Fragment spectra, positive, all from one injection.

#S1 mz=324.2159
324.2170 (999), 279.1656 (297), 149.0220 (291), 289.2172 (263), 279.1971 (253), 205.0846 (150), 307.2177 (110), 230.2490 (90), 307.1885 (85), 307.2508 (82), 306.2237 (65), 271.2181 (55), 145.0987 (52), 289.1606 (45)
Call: Ion formula probably C18H30NO4+. A better scan would help confirm this. RT 51 s.

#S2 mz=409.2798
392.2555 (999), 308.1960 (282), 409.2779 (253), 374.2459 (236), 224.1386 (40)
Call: Ion formula probably C21H37N4O4+. Confidence 0.89. RT 52 s.
Chance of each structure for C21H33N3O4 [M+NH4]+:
- CC(C)(C)C(=O)Nc1cc(NC(=O)C(C)(C)C)c(O)c(NC(=O)C(C)(C)C)c1 (in silico): 0.17
- not listed: 0.83
Peak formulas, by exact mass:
- m/z 224.1386 C11H18N3O2+ (C10H19NO2 lost)
- m/z 308.1960 C16H26N3O3+ (C5H11NO lost)
- m/z 392.2555 C21H34N3O4+ (NH3 lost)
- m/z 409.2779 precursor

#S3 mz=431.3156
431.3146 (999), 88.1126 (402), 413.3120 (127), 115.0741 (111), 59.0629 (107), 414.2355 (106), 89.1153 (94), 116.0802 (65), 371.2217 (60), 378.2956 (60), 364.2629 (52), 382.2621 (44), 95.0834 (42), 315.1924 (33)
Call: Ion formula probably C27H43O4+. May be an in-source fragment. RT 52 s.

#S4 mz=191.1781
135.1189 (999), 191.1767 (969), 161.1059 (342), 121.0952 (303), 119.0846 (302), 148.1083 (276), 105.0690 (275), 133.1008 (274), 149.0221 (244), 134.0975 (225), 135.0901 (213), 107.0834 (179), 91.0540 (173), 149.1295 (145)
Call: By mass alone: 133.1008 C10H13+, 119.0846 C9H11+, 105.0690 C8H9+, 91.0540 C7H7+. Often a marker: 91.0540 (benzyl or tropylium); isomers are possible. RT 53 s.

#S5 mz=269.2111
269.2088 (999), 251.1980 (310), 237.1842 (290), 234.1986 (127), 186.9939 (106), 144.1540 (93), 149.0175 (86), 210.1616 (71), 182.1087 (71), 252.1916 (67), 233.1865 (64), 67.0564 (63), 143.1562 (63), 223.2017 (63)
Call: Ion formula C16H29O3+; adduct and structure open. RT 53 s.

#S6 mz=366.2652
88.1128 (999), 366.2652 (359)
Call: Ion formula probably C21H36NO4+. Confidence 0.85. RT 55 s.
Chance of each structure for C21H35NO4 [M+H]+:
- CCCCCCCCCCCCNC(Cc1ccc(O)c(O)c1)C(=O)O: 0.05
- not listed: 0.95
Peak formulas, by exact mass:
- m/z 88.1128 C5H14N+
- m/z 366.2652 precursor

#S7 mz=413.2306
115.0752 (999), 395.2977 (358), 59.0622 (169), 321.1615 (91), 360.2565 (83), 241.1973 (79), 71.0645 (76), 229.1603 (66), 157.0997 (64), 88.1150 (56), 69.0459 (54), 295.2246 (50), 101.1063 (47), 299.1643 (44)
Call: Ion formula probably C23H34NaO5+. Confidence 0.52. RT 55 s.
Peak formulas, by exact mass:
- m/z 115.0752 C6H11O2+
- m/z 299.1643 C19H23O3+ (C4H11NaO2 lost)

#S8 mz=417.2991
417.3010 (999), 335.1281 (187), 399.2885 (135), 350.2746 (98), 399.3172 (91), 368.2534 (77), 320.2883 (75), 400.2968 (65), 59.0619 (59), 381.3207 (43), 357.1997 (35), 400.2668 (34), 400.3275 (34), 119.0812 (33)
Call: Mass differences fit H2O to 399.2885, HCl to 381.3207. By mass alone: 119.0812 C4H11N2O2+. RT 55 s.

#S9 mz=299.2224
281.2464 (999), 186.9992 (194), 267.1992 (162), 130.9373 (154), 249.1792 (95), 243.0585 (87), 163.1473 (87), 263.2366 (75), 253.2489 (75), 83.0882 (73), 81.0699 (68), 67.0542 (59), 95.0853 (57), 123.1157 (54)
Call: By mass alone: 163.1473 C12H19+, 95.0853 C7H11+, 81.0699 C6H9+, 67.0542 C5H7+. RT 56 s.

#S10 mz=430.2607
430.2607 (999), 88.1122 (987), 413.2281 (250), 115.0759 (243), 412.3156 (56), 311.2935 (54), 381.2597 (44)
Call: By mass alone: 115.0759 C6H11O2+, 88.1122 C5H14N+. RT 57 s.

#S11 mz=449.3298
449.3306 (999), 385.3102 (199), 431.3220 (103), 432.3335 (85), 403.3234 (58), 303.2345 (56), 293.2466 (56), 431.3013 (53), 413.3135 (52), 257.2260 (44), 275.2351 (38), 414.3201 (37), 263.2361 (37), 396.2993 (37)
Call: Mass differences fit CH2O2 to 403.3234. RT 57 s.

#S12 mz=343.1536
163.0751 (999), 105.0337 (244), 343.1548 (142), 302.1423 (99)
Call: [M+H]+ of C20H22O5; best candidate, uncertain: Di(propylene glycol) dibenzoate, CC(COCC(C)OC(=O)c1ccccc1)OC(=O)c1ccccc1. Likely class: Benzene and substituted derivatives. Confidence 0.69. RT 59 s.
Chance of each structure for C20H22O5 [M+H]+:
- Di(propylene glycol) dibenzoate, CC(COCC(C)OC(=O)c1ccccc1)OC(=O)c1ccccc1: 0.69
- 2-(2-benzoyloxypropoxy)propyl benzoate, CC(COC(=O)c1ccccc1)OCC(C)OC(=O)c1ccccc1: 0.09
- 3-(3-benzoyloxypropoxy)propyl benzoate, O=C(OCCCOCCCOC(=O)c1ccccc1)c1ccccc1: 0.08
- 2-(1-benzoyloxypropan-2-yloxy)propyl benzoate, CC(COC(=O)c1ccccc1)OC(C)COC(=O)c1ccccc1: 0.08
- not listed: 0.06
Peak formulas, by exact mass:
- m/z 105.0337 C7H5O+
- m/z 163.0751 C10H11O2+ (C10H12O3 lost)
- m/z 343.1548 precursor

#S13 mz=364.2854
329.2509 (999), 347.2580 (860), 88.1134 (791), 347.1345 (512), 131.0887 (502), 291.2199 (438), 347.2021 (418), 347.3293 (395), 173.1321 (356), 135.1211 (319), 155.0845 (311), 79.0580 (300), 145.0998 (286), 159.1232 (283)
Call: Ion formula C22H38NO3+; adduct and structure open. RT 59 s.

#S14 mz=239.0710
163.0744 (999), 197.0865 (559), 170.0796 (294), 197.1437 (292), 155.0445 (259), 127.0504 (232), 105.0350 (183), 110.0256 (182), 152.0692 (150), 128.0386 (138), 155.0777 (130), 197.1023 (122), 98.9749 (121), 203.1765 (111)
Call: Unknown. RT 61 s.

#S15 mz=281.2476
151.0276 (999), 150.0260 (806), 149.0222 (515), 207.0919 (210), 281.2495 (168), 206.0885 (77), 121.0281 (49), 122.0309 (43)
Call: Ion formula probably C18H33O2+. Another ion of the same compound would help confirm this. Some main peaks are unassigned, so the spectrum may be mixed. RT 61 s.

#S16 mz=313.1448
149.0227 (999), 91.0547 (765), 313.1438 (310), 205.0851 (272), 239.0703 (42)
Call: Likely Benzyl butyl phthalate, CCCCOC(=O)c1ccccc1C(=O)OCc1ccccc1 or a close isomer (C19H20O4, [M+H]+). Likely class: Benzene and substituted derivatives. Confidence 0.81. RT 61 s.
Chance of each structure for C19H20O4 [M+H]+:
- Benzyl butyl phthalate, CCCCOC(=O)c1ccccc1C(=O)OCc1ccccc1: 0.45
- not listed: 0.55
Peak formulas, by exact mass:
- m/z 91.0547 C7H7+
- m/z 149.0227 C8H5O3+ (C11H16O lost)
- m/z 205.0851 C12H13O3+ (C7H8O lost)
- m/z 239.0703 C15H11O3+ (C4H10O lost)
- m/z 313.1438 precursor

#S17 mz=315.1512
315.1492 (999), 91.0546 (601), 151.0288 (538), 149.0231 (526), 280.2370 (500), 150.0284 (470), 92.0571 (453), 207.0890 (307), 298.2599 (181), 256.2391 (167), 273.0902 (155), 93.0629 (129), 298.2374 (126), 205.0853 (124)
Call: By mass alone: 91.0546 C7H7+. Often a marker: 91.0546 (benzyl or tropylium); isomers are possible. RT 61 s.

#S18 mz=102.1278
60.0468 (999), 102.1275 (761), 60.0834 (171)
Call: Ion formula probably C6H16N+. RT 63 s.

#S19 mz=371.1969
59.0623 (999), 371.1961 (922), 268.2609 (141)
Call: Ion formula C21H27N2O4+; adduct and structure open. Another ion of the same compound would help confirm this. Some main peaks are unassigned, so the spectrum may be mixed. RT 64 s.

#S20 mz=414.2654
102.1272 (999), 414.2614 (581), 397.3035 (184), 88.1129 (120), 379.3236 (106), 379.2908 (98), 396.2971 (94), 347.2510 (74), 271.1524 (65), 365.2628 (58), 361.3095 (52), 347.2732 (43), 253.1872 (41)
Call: By mass alone: 102.1272 C6H16N+, 88.1129 C5H14N+. RT 65 s.

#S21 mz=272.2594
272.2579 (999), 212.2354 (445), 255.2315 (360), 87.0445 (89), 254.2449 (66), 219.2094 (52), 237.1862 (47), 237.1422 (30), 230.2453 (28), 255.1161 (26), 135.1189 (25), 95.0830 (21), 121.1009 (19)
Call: Ion formula C16H34NO2+; adduct and structure open. A better scan would help confirm this. RT 71 s.

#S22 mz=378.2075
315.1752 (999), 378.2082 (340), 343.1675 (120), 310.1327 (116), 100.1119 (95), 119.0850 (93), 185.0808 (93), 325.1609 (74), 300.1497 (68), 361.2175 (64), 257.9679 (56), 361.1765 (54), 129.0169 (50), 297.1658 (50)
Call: By mass alone: 119.0850 C9H11+, 100.1119 C6H14N+. RT 71 s.

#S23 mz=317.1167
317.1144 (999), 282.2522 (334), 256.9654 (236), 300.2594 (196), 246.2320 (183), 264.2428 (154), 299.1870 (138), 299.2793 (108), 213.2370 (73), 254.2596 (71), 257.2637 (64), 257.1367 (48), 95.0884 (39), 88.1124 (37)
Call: By mass alone: 88.1124 C5H14N+. RT 74 s.

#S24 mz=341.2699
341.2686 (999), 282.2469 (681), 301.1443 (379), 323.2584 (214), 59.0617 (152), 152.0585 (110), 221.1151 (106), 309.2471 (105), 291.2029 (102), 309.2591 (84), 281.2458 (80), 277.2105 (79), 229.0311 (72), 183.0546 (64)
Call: Mass differences fit H2O to 323.2584. RT 76 s.

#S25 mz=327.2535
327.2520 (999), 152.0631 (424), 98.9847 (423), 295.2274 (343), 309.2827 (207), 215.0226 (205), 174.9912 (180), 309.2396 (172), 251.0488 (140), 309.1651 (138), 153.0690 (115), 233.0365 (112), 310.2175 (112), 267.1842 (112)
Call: Ion formula probably C19H35O4+. RT 78 s.

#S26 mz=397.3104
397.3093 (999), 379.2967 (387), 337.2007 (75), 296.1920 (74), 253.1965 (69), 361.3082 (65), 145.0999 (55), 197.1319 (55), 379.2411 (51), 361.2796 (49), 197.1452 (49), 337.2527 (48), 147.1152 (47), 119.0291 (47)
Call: Ion formula probably C27H41O2+. RT 79 s.

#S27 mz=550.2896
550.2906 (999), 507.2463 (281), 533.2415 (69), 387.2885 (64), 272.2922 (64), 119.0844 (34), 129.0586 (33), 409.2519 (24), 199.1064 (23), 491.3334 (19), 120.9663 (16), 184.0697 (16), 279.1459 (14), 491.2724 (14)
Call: Likely formula C27H46NO7P ([M+Na]+, ion C27H46NNaO7P+). A better scan would help confirm this. Confidence 0.77. RT 80 s.
Peak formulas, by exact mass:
- m/z 119.0844 C9H11+
- m/z 507.2463 C25H41NaO7P+ (C2H5N lost)
- m/z 550.2906 precursor

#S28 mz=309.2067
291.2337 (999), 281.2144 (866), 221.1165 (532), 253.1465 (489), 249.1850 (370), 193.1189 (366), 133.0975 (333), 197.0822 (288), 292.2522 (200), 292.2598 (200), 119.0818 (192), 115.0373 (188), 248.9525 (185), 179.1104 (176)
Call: Mass differences fit C2H4O2 to 249.1850. RT 81 s.

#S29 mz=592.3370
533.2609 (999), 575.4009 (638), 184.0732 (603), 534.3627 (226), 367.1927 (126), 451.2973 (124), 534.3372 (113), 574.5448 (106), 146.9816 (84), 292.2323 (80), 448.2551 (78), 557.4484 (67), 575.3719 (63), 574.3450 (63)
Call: Ion formula probably C30H52NNaO7P+. Likely class: Glycerophospholipids. Confidence 0.70. RT 82 s.
Peak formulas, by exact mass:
- m/z 146.9816 C2H5NaO4P+
- m/z 451.2973 C26H44O4P+ (C4H8NNaO3 lost)
- m/z 533.2609 C27H43NaO7P+ (C3H9N lost)

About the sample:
Sample origin: Mus musculus
Study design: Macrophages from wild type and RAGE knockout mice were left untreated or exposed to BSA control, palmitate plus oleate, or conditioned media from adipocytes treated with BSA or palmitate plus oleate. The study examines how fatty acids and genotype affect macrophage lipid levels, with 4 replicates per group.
Material: macrophages
Method: QTOF positive mode
Genotype: wild type
Title: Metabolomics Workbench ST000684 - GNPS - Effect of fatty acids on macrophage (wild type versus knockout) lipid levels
